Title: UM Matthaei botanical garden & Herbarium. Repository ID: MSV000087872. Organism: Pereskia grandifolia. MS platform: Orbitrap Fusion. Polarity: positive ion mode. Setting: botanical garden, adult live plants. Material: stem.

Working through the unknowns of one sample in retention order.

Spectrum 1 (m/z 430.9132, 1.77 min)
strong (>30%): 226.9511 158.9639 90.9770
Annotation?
Likely inorganic or metal-containing ion.

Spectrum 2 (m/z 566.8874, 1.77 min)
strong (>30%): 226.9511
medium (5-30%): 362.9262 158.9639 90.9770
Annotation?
Likely inorganic or metal-containing ion.

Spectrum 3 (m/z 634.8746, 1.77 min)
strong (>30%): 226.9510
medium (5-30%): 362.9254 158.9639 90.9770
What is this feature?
Likely inorganic or metal-containing ion.

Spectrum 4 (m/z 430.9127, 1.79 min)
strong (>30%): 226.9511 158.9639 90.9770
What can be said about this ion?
Likely inorganic or metal-containing ion.

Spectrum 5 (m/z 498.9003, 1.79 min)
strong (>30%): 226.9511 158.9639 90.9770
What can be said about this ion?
Probably not a sample metabolite as such: salt cluster ion, C7H3O10F6Na6+.

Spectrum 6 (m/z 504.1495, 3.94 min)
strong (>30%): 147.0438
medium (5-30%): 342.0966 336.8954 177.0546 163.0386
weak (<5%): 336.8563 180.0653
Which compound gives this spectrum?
Losses from the precursor: C6H10O5 to 342.0966. Tentatively Oleracein A, O=C(O)C1Cc2cc(O)c(OC3OC(CO)C(O)C(O)C3O)cc2N1C(=O)C=Cc1ccc(O)cc1 or a related isomer (C24H25NO11, [M+H]+).
Structure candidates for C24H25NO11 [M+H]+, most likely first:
  Oleracein A, O=C(O)C1Cc2cc(O)c(OC3OC(CO)C(O)C(O)C3O)cc2N1C(=O)C=Cc1ccc(O)cc1 0.42
  none of these 0.58

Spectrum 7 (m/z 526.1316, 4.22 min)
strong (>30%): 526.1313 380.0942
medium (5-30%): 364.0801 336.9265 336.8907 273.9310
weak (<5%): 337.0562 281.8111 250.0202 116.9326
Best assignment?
Losses from the precursor: C6H10O5 to 364.0801. Best ion formula, uncertain: C24H25NNaO11+. Another ion of the same compound would help confirm this.

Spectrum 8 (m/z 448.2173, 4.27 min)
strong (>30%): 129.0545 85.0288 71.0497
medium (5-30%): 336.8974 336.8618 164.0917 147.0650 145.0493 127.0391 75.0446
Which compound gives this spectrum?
Tentatively CC1OC(OC2C(O)C(CO)OC(OCCc3ccccc3)C2O)C(O)C(O)C1O or a related isomer (C20H30O10, [M+NH4]+).
Structure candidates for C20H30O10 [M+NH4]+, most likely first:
  2-Phenylethyl D-rutinoside, CC1OC(OCC2OC(OCCc3ccccc3)C(O)C(O)C2O)C(O)C(O)C1O 0.30
  CC1OC(OC2C(O)C(CO)OC(OCCc3ccccc3)C2O)C(O)C(O)C1O 0.05
  CC1OC(OC2C(OCCc3ccccc3)OC(CO)C(O)C2O)C(O)C(O)C1O 0.04
  none of these 0.61

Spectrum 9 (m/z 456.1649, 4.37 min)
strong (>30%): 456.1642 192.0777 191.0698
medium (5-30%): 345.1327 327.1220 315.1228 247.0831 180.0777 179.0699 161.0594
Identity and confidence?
Losses from the precursor: C5H7NO3 to 327.1220. Best ion formula, uncertain: C24H26NO8+.

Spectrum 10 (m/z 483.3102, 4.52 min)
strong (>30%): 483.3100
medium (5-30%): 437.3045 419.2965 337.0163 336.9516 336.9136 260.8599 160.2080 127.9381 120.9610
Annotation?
Losses from the precursor: CH2O2 to 437.3045. The ion is C30H43O5+. This scan alone may not settle the call.

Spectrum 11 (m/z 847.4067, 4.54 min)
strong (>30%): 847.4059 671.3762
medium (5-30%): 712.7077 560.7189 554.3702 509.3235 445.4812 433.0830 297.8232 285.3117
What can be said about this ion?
Losses from the precursor: C6H8O6 to 671.3762. Best ion formula, uncertain: C42H64NaO16+.

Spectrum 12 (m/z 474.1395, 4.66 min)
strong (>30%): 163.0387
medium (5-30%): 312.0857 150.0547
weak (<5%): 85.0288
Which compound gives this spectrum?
Losses from the precursor: C6H10O5 to 312.0857. Likely formula C23H23NO10 ([M+H]+, ion C23H24NO10+).

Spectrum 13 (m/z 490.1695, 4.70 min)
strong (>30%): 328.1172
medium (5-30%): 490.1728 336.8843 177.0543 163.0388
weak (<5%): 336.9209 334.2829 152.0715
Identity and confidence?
Losses from the precursor: C6H10O5 to 328.1172. Best ion formula, uncertain: C24H28NO10+.

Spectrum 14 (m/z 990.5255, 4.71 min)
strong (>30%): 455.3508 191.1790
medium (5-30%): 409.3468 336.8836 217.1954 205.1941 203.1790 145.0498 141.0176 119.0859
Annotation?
Tentatively CC1(C)CCC2(C(=O)OC3OC(CO)C(O)C(O)C3O)C(O)CC3(C)C(=CCC4C5(C)CCC(OC6OC(CO)C(O)C(O)C6OC6OC(C(=O)O)C(O)C(O)C6O)C(C)(C)C5CCC43C)C2C1 or a related isomer (C48H76O20, [M+NH4]+).

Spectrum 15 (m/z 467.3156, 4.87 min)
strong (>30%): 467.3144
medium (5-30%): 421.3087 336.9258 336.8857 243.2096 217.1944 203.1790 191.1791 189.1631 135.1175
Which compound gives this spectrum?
Best ion formula, uncertain: C30H43O4+.

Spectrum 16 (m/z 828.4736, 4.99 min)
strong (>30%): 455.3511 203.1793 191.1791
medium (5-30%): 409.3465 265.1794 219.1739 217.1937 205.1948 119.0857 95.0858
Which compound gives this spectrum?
Tentatively CC1(C)CCC2(C(=O)OC3OC(CO)C(O)C(O)C3O)CCC3(C)C(=CCC4C5(C)CCC(OC6OC(C(=O)O)C(O)C(O)C6O)C(C)(C)C5CCC43C)C2C1O or a related isomer (C42H66O15, [M+NH4]+).

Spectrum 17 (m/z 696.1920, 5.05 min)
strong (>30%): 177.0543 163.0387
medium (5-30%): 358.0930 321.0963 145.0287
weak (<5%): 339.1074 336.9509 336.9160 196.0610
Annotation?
Best ion formula, uncertain: C34H34NO15+.
Structure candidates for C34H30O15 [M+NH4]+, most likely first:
  3,4,5-tricaffeoylquinic acid, O=C(C=Cc1ccc(O)c(O)c1)OC1CC(O)(C(=O)O)CC(OC(=O)C=Cc2ccc(O)c(O)c2)C1OC(=O)C=Cc1ccc(O)c(O)c1 0.31
  1,3,5-Tricaffeoylquinic acid, O=C(C=Cc1ccc(O)c(O)c1)OC1CC(OC(=O)C=Cc2ccc(O)c(O)c2)(C(=O)O)CC(OC(=O)C=Cc2ccc(O)c(O)c2)C1O 0.06
  none of these 0.63

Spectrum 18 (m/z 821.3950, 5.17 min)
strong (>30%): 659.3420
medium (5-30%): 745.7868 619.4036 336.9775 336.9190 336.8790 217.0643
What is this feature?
Losses from the precursor: C6H10O5 to 659.3420. Best ion formula, uncertain: C42H61O16+. This scan alone may not settle the call.

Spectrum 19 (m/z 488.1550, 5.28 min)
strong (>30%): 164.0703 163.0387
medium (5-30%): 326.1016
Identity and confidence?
Losses from the precursor: C6H10O5 to 326.1016. Likely formula C24H25NO10 ([M+H]+, ion C24H26NO10+). This scan alone may not settle the call.

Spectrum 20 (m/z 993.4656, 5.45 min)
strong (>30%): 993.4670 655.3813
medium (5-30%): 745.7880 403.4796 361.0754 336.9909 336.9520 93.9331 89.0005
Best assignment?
Likely formula C48H74O20 ([M+Na]+, ion C48H74NaO20+).

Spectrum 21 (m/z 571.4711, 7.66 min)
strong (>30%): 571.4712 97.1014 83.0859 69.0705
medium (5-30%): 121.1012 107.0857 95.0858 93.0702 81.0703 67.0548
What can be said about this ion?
Best ion formula, uncertain: C37H63O4+.

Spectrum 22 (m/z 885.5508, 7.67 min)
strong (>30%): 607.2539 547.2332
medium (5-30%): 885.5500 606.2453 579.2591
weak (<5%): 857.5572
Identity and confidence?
Tentatively Pheophytin-b, C=Cc1c(C)c2cc3nc(c4c5[nH]c(cc6nc(cc1[nH]2)C(C=O)=C6CC)c(C)c5C(=O)C4C(=O)OC)C(CCC(=O)OCC=C(C)CCCC(C)CCCC(C)CCCC(C)C)C3C or a related isomer (C55H72N4O6, [M+H]+).
Structure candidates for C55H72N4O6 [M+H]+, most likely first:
  Pheophytin-b, C=Cc1c(C)c2cc3nc(c4c5[nH]c(cc6nc(cc1[nH]2)C(C=O)=C6CC)c(C)c5C(=O)C4C(=O)OC)C(CCC(=O)OCC=C(C)CCCC(C)CCCC(C)CCCC(C)C)C3C 0.67
  none of these 0.33

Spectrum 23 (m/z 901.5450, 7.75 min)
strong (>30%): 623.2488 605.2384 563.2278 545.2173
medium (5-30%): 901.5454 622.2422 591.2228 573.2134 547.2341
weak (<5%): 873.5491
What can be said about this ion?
Best ion formula, uncertain: C55H73N4O7+.
Structure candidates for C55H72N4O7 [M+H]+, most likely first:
  C=CC1=C(C)C2=NC1=CC1=NC(=C(CC)C1=CO)C=c1[nH]c3c(c1C)C(=O)C(O)(C(=O)OC)C=3C1=NC(=C2)C(C)C1CCC(=O)OCC=C(C)CCCC(C)CCCC(C)CCCC(C)C 0.50
  none of these 0.50

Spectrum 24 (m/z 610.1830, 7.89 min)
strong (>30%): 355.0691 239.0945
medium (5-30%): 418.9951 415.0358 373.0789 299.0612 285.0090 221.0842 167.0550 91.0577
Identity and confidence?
Likely siloxane background ion.

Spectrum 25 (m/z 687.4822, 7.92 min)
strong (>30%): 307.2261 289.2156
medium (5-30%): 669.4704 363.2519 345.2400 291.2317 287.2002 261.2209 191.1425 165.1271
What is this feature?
Losses from the precursor: H2O to 669.4704. Candidate ion formulas, none certain: C41H67O8+ (score 0.88, explains 93%). Top candidate: [M+H]+ of C41H66O8. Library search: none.

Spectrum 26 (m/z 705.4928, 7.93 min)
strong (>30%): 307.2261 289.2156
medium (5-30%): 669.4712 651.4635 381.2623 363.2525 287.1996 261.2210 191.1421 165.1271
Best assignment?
Losses from the precursor: 2 H2O to 669.4712. Candidate ion formulas, none certain: C41H69O9+ (score 0.87, explains 96%). Top candidate: [M+H]+ of C41H68O9. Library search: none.

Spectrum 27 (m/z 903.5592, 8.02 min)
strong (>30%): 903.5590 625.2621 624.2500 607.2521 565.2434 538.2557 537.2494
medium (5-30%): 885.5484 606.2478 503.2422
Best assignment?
Losses from the precursor: H2O to 885.5484. No formula scored well. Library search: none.

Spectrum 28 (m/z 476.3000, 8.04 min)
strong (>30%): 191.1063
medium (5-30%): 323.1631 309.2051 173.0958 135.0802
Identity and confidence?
[M+NH4]+ of C27H38O6, probably CCCCOCCOCC(O)COc1ccc(C(C)(C)c2ccc(OCC3CO3)cc2)cc1. Likely class: Benzene and substituted derivatives.
Structure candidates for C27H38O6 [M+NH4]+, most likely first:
  CCCCOCCOCC(O)COc1ccc(C(C)(C)c2ccc(OCC3CO3)cc2)cc1 0.78
  none of these 0.22

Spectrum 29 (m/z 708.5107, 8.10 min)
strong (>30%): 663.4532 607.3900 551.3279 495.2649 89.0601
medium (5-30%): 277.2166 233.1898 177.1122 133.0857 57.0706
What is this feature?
Losses from the precursor: C2H7N to 663.4532. Low-mass fragments fit 89.0601 C4H9O2+, 57.0706 C4H9+. Often a marker: 89.0601 (polyethylene glycol unit); isomers are possible. No formula scored well. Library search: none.

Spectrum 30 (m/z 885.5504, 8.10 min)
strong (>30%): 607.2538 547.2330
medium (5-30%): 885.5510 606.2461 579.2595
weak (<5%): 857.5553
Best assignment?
Tentatively Pheophytin-b, C=Cc1c(C)c2cc3nc(c4c5[nH]c(cc6nc(cc1[nH]2)C(C=O)=C6CC)c(C)c5C(=O)C4C(=O)OC)C(CCC(=O)OCC=C(C)CCCC(C)CCCC(C)CCCC(C)C)C3C or a related isomer (C55H72N4O6, [M+H]+).
Structure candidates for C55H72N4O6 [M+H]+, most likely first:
  Pheophytin-b, C=Cc1c(C)c2cc3nc(c4c5[nH]c(cc6nc(cc1[nH]2)C(C=O)=C6CC)c(C)c5C(=O)C4C(=O)OC)C(CCC(=O)OCC=C(C)CCCC(C)CCCC(C)CCCC(C)C)C3C 0.67
  none of these 0.33

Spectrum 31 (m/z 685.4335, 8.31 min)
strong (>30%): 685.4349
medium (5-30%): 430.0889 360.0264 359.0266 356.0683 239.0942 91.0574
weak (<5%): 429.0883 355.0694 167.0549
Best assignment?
The ion is C42H63NaO4P+. Another ion of the same compound would help confirm this.

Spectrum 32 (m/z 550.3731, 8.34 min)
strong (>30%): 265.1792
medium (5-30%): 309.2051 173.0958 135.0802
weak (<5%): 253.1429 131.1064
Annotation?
[M+NH4]+ of C31H48O7; best candidate, uncertain: CCCCOCCOCC(O)COc1ccc(C(C)(C)c2ccc(OCC(O)COCCCC)cc2)cc1.
Structure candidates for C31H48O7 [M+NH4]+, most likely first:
  CCCCOCCOCC(O)COc1ccc(C(C)(C)c2ccc(OCC(O)COCCCC)cc2)cc1 0.65
  CC(C)COCCOCC(O)COc1ccc(C(C)(C)c2ccc(OCC(O)COCC(C)C)cc2)cc1 (in silico) 0.03
  none of these 0.32

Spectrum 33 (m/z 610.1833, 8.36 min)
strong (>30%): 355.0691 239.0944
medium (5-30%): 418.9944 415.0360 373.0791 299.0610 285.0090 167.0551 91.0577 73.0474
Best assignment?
Likely siloxane background ion.

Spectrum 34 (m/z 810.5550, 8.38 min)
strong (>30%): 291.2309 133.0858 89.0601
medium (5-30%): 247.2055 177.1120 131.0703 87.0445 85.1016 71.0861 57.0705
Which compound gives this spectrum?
Tentatively CCCCCCCCCc1ccc(OCCOCCOCCOCCOCCOCCOCCOCCOCCOCCOCCOCCOCCO)cc1 or a related isomer (C41H76O14, [M+NH4]+).
Structure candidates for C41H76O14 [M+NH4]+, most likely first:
  CCCCCCCCCc1ccc(OCCOCCOCCOCCOCCOCCOCCOCCOCCOCCOCCOCCOCCO)cc1 0.23
  CCCCCCC(C)(C)c1ccc(OCCOCCOCCOCCOCCOCCOCCOCCOCCOCCOCCOCCOCCO)cc1 0.05
  CCC(C)CCC(CC)c1ccc(OCCOCCOCCOCCOCCOCCOCCOCCOCCOCCOCCOCCOCCO)cc1 0.05
  CCCCCC(C)(CC)c1ccc(OCCOCCOCCOCCOCCOCCOCCOCCOCCOCCOCCOCCOCCO)cc1 0.03
  none of these 0.64
